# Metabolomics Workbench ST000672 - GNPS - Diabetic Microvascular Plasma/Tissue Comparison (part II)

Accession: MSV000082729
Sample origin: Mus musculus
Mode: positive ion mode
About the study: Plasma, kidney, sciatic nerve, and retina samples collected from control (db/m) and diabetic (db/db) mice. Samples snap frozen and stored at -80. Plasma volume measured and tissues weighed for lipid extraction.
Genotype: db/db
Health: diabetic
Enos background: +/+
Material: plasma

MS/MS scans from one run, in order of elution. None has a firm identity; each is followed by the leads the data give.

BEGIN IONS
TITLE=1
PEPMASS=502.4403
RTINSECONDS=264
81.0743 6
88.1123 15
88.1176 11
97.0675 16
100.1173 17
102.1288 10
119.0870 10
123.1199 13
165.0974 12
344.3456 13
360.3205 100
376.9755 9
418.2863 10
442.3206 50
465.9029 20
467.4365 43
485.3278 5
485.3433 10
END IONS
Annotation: By mass alone: 102.1288 C6H16N+, 88.1123 C5H14N+.

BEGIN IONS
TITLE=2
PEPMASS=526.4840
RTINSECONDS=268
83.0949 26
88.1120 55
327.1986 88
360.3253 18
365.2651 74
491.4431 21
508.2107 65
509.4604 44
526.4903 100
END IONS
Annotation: Precursor loses NH3 to 509.4604. By mass alone: 88.1120 C5H14N+.

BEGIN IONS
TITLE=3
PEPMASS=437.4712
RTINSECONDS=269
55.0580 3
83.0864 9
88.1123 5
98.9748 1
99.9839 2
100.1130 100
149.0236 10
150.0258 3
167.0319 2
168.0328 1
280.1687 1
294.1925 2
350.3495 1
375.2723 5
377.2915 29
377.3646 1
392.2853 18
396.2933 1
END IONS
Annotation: By mass alone: 100.1130 C6H14N+, 88.1123 C5H14N+, 83.0864 C6H11+.
